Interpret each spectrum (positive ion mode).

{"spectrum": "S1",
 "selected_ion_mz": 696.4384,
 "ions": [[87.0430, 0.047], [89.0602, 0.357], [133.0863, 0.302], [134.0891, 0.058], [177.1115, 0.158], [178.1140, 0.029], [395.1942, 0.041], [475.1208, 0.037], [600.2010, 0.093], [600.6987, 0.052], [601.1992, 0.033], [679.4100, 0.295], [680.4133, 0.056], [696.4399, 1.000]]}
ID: [M+NH4]+ of C30H62O16; probably HO-PEG15-OH, OCCOCCOCCOCCOCCOCCOCCOCCOCCOCCOCCOCCOCCOCCOCCO or a near isomer. Class: Organooxygen compounds. tR 176 s.
Possible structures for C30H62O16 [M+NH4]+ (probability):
- HO-PEG15-OH, OCCOCCOCCOCCOCCOCCOCCOCCOCCOCCOCCOCCOCCOCCOCCO, p=0.34
- something else, p=0.66
Assigned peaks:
- 87.0430: C4H7O2+
- 89.0602: C4H9O2+
- 133.0863: C6H13O3+
- 177.1115: C8H17O4+
- 679.4100: C30H63O16+
- 696.4399: precursor

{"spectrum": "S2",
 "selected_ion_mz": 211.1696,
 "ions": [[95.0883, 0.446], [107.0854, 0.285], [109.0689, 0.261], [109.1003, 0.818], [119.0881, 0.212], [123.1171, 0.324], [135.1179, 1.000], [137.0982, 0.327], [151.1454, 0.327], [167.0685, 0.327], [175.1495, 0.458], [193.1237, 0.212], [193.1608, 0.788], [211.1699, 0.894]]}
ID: Composition C13H23O2+; not identified further. This scan alone may not settle the call. tR 177 s.

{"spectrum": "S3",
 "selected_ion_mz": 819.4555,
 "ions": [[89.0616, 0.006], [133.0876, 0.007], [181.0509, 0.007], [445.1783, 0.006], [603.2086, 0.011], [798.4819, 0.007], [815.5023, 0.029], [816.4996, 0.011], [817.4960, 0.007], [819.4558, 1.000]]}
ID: Tentative composition C35H72NaO19+. This ion alone may not settle the call. tR 177 s.

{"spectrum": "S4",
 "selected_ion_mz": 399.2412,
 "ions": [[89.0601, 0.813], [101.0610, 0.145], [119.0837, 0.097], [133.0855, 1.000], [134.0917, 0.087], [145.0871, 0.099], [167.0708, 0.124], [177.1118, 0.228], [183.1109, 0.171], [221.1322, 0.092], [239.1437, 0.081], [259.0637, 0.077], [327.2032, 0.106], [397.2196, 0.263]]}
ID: Tentative composition C18H39O7S+. Class: Organic sulfuric acids and derivatives. tR 178 s.
Possible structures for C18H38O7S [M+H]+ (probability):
- 2-[2-(2-dodecoxyethoxy)ethoxy]ethyl hydrogen sulfate, CCCCCCCCCCCCOCCOCCOCCOS(=O)(=O)O, p=0.38
- something else, p=0.62
Assigned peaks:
- 89.0601: C4H9O2+
- 133.0855: C6H13O3+
- 167.0708: C9H11O3+
- 177.1118: C8H17O4+

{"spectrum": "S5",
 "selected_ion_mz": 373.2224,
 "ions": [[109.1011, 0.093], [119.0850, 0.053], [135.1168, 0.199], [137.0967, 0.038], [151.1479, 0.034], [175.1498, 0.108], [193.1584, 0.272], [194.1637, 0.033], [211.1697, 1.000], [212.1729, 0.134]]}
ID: [M+H]+ of C19H32O7; a weak lead is CC1=C(CCC(C)OC2OC(CO)C(O)C(O)C2O)C(C)(C)CC(=O)C1 or something close to it. Class: Fatty Acyls. tR 178 s.
Possible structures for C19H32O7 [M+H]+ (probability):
- CC1=C(CCC(C)OC2OC(CO)C(O)C(O)C2O)C(C)(C)CC(=O)C1, p=0.56
- something else, p=0.44
Assigned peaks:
- 109.1011: C8H13+
- 119.0850: C9H11+
- 135.1168: C10H15+
- 193.1584: C13H21O+
- 211.1697: C13H23O2+

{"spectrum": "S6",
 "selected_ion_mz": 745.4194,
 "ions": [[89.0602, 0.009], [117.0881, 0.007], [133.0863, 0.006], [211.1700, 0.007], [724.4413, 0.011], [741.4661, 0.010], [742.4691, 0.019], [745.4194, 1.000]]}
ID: Tentative composition C32H66NaO17+. This scan alone may not settle the call. tR 180 s.

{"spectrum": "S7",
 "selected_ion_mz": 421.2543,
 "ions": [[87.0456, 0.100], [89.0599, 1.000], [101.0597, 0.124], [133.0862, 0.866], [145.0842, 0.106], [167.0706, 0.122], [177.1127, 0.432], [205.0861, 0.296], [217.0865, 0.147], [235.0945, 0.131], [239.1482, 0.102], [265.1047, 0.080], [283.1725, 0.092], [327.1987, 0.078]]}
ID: Low-mass fragments fit 167.0706 C9H11O3+, 133.0862 C6H13O3+, 101.0597 C5H9O2+, 89.0599 C4H9O2+. Often a marker: 133.0862 (polyethylene glycol unit), 89.0599 (polyethylene glycol unit); isomers are possible. Formula: undetermined. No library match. tR 180 s.

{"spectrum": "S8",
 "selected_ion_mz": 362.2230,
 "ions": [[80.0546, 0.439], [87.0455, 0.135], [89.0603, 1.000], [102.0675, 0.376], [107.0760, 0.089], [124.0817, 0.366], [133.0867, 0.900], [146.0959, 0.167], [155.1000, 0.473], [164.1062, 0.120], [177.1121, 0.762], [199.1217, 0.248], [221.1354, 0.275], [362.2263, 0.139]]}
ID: Low-mass fragments fit 146.0959 C10H12N+. Formula: undetermined. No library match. tR 180 s.

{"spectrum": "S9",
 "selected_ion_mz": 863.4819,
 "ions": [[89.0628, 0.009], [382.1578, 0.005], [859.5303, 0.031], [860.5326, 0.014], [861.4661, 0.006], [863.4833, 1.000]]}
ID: Tentative composition C37H76NaO20+. This ion alone may not settle the call. tR 181 s.

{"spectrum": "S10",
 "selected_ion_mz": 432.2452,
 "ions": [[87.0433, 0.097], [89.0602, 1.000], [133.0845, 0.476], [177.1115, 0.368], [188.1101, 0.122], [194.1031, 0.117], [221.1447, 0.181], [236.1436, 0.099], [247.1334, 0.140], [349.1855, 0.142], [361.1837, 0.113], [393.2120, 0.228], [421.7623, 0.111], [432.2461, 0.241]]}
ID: Low-mass fragments fit 89.0602 C4H9O2+, 87.0433 C4H7O2+. Often a marker: 89.0602 (polyethylene glycol unit); isomers are possible. Formula: undetermined. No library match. tR 181 s.

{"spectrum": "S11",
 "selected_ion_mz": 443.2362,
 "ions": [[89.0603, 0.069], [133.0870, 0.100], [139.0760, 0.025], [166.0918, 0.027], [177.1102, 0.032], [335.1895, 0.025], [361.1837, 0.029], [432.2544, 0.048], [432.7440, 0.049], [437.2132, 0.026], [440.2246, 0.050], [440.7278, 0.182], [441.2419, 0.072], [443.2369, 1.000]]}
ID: Low-mass fragments fit 89.0603 C4H9O2+. Often a marker: 89.0603 (polyethylene glycol unit); isomers are possible. Formula: undetermined. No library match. tR 181 s.

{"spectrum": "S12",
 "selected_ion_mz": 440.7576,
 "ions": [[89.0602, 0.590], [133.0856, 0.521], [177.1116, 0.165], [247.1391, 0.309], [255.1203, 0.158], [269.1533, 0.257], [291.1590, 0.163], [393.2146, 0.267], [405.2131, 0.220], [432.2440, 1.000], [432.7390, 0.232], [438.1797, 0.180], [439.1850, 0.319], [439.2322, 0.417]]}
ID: Low-mass fragments fit 133.0856 C6H13O3+, 89.0602 C4H9O2+. Often a marker: 133.0856 (polyethylene glycol unit), 89.0602 (polyethylene glycol unit); isomers are possible. Formula: undetermined. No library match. tR 182 s.

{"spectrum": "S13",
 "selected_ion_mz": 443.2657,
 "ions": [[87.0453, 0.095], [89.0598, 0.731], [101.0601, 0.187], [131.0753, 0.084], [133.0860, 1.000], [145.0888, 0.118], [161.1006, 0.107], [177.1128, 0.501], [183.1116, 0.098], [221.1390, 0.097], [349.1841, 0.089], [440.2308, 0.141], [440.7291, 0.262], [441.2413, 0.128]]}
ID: Low-mass fragments fit 133.0860 C6H13O3+, 101.0601 C5H9O2+, 89.0598 C4H9O2+. Often a marker: 133.0860 (polyethylene glycol unit), 89.0598 (polyethylene glycol unit); isomers are possible. Formula: undetermined. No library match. tR 182 s.

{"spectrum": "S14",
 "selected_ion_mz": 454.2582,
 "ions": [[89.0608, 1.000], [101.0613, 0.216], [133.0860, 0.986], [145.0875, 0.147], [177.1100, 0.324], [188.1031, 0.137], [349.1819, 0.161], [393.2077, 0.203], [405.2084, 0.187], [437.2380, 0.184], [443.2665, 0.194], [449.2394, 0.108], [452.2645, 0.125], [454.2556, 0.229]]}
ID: Low-mass fragments fit 133.0860 C6H13O3+. Often a marker: 133.0860 (polyethylene glycol unit); isomers are possible. Formula: undetermined. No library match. tR 184 s.

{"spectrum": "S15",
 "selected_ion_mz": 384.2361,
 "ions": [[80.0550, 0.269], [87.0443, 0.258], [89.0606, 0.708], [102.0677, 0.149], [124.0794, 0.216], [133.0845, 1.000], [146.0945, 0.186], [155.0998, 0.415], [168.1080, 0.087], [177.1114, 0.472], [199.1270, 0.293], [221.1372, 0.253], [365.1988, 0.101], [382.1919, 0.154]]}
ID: Tentative composition C20H34NO6+. This scan alone may not settle the call. tR 184 s.
